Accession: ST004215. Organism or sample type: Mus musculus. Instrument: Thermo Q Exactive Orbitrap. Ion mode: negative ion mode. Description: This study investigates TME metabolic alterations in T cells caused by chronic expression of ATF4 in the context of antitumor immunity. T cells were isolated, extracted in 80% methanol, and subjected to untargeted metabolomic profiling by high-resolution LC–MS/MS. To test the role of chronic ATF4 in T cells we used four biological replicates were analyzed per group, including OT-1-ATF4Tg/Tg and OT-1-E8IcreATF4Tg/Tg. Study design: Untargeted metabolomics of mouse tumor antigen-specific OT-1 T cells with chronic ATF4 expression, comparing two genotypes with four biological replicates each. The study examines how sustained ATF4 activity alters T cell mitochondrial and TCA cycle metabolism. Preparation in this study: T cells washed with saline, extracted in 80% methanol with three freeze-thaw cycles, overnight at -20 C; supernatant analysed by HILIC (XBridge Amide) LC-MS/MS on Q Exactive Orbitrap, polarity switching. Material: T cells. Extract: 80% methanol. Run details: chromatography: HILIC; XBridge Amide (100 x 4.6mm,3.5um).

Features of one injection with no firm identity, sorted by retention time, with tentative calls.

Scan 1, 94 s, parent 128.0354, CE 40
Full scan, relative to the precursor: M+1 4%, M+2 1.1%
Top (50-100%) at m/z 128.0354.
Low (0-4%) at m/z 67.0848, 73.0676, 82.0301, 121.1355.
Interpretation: Best ion formula, uncertain: C5H6NO3-.

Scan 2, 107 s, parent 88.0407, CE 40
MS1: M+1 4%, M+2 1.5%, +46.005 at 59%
Top (50-100%) at m/z 88.0406 [precursor].
Mid (4-15%) at m/z 71.0139 [C3H3O2- (NH3 lost)].
Low (0-4%) at m/z 59.0135 [C2H3O2- (CH3N lost)], 73.0223.
Interpretation: C3H6NO2-; most likely C3H7NO2 as [M-H]-. No structure assigned. (p = 0.72).
Candidates for C3H7NO2 [M-H]-, with the chance of each: Alanine, CC(N)C(=O)O, p=0.06 | beta-Alanine, NCCC(=O)O, p=0.04 | 3-amino-2-hydroxypropanal, NCC(O)C=O (in silico), p=0.03 | not listed, p=0.87

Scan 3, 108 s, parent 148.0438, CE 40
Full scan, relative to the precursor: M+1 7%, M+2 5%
Top (50-100%) at m/z 70.0298 [C3H4NO- (C2H6OS lost)], 120.0666.
High (15-50%) at m/z 72.0456 [C3H6NO- (C2H4OS lost)].
Mid (4-15%) at m/z 86.0248 [C3H4NO2- (C2H6S lost)], 88.0408 [C3H6NO2- (C2H4S lost)], 100.0405 [C4H6NO2- (CH4S lost)], 130.0513, 148.0434 [precursor].
Interpretation: Ion formula C5H10NO2S-; adduct and structure open. Likely class: Carboxylic acids and derivatives. (p = 0.94)

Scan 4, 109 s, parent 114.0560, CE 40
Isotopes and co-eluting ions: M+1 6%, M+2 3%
Top (50-100%) at m/z 114.0560 [precursor].
Low (0-4%) at m/z 72.0091 [C2H2NO2- (C3H6 lost)], 73.0409, 74.0895, 86.0250 [C3H4NO2- (C2H4 lost)].
Interpretation: C5H8NO2-; most likely C5H9NO2 as [M-H]-. No structure assigned. (p = 0.90)

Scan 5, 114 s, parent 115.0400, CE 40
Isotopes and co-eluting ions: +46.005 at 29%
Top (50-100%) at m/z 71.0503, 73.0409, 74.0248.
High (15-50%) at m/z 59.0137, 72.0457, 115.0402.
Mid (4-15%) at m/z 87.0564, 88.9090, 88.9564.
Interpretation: Ion formula C5H7O3-; adduct and structure open. Much of the strong signal is not assigned to this ion.

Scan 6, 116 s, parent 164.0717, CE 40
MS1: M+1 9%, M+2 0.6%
Top (50-100%) at m/z 147.0452 [C9H7O2- (NH3 lost)].
High (15-50%) at m/z 72.0092 [C2H2NO2- (C7H8 lost)], 103.0553 [C8H7- (CH3NO2 lost)], 164.0719 [precursor].
Mid (4-15%) at m/z 72.0053, 91.0554 [C7H7- (C2H3NO2 lost)], 148.1338.
Low (0-4%) at m/z 72.9586, 79.9247, 153.0654.
Interpretation: [M-H]- of C9H11NO2; a weak lead is Phenylalanine, NC(Cc1ccccc1)C(=O)O or something close to it. (p = 0.65).
Candidates for C9H11NO2 [M-H]-, with the chance of each: Phenylalanine, NC(Cc1ccccc1)C(=O)O, p=0.44 | 2-amino-2-cyclohepta-2,4,6-trien-1-ylacetic acid, NC(C(=O)O)C1C=CC=CC=C1, p=0.05 | not listed, p=0.51

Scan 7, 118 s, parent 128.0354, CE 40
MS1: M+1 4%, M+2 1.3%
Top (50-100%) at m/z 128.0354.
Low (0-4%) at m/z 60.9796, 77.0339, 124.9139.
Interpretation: Best ion formula, uncertain: C5H6NO3-. A better scan would help confirm this.

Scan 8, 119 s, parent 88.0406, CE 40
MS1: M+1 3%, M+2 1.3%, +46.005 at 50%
Top (50-100%) at m/z 88.0406 [precursor].
Mid (4-15%) at m/z 71.0138 [C3H3O2- (NH3 lost)].
Low (0-4%) at m/z 59.0136 [C2H3O2- (CH3N lost)], 81.0867.
Interpretation: C3H6NO2-; most likely C3H7NO2 as [M-H]-. No structure assigned. (p = 0.78).
Candidates for C3H7NO2 [M-H]-, with the chance of each: Alanine, CC(N)C(=O)O, p=0.30 | not listed, p=0.70

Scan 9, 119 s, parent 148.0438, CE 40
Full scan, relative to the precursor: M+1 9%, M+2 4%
Top (50-100%) at m/z 70.0299 [C3H4NO- (C2H6OS lost)], 120.0667.
High (15-50%) at m/z 72.0457 [C3H6NO- (C2H4OS lost)], 100.0402 [C4H6NO2- (CH4S lost)].
Mid (4-15%) at m/z 86.0254 [C3H4NO2- (C2H6S lost)], 88.0407 [C3H6NO2- (C2H4S lost)], 130.0511, 139.1472, 148.0429 [precursor].
Interpretation: Ion formula C5H10NO2S-; adduct and structure open. Likely class: Carboxylic acids and derivatives. (p = 0.94)

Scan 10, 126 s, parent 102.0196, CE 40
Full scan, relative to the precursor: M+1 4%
Top (50-100%) at m/z 59.0137 [C2H3O2- (HNCO lost)], 102.0194 [precursor].
High (15-50%) at m/z 57.0344, 58.0296 [C2H4NO- (CO2 lost)], 74.0250 [C2H4NO2- (CO lost)], 85.0299.
Mid (4-15%) at m/z 57.9753, 61.0181, 72.0093 [C2H2NO2- (CH2O lost)].
Interpretation: Tentatively N-formylglycine, O=CNCC(=O)O (C3H5NO3, [M-H]-). (p = 0.69).
Candidates for C3H5NO3 [M-H]-, with the chance of each: N-formylglycine, O=CNCC(=O)O, p=0.69 | not listed, p=0.31

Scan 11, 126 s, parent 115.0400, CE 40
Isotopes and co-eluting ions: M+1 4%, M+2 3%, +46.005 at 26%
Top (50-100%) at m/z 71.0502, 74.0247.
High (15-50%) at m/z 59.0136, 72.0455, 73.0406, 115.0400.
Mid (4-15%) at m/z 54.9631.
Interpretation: Ion formula C5H7O3-; adduct and structure open. Much of the strong signal is not assigned to this ion.

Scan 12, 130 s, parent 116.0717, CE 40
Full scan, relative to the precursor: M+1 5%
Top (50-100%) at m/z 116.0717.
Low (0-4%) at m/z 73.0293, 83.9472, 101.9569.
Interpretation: Ion formula C5H10NO2-; adduct and structure open.

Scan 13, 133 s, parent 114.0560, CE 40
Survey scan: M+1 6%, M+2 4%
Top (50-100%) at m/z 114.0559 [precursor].
Low (0-4%) at m/z 55.9933, 72.0091 [C2H2NO2- (C3H6 lost)], 73.0407, 86.0249 [C3H4NO2- (C2H4 lost)].
Interpretation: C5H8NO2-; most likely C5H9NO2 as [M-H]-. No structure assigned. (p = 0.85)

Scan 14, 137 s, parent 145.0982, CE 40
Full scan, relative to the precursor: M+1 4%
Top (50-100%) at m/z 145.0983 [precursor].
High (15-50%) at m/z 101.0608 [C5H9O2- (CH4N2 lost)].
Mid (4-15%) at m/z 59.0138 [C2H3O2- (C4H10N2 lost)], 83.0507 [C5H7O- (CH6N2O lost)], 99.0818, 115.0711, 127.0404, 135.0369.
Interpretation: C6H13N2O2-; most likely C6H14N2O2 as [M-H]-. No structure assigned. (p = 0.83)

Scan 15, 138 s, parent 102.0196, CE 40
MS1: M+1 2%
Top (50-100%) at m/z 102.0196 [precursor].
High (15-50%) at m/z 57.0342, 58.0297 [C2H4NO- (CO2 lost)], 59.0136 [C2H3O2- (HNCO lost)], 74.0246 [C2H4NO2- (CO lost)].
Mid (4-15%) at m/z 51.9256, 81.1165, 86.0373.
Interpretation: Tentatively N-formylglycine, O=CNCC(=O)O (C3H5NO3, [M-H]-). (p = 0.67).
Candidates for C3H5NO3 [M-H]-, with the chance of each: N-formylglycine, O=CNCC(=O)O, p=0.67 | not listed, p=0.33
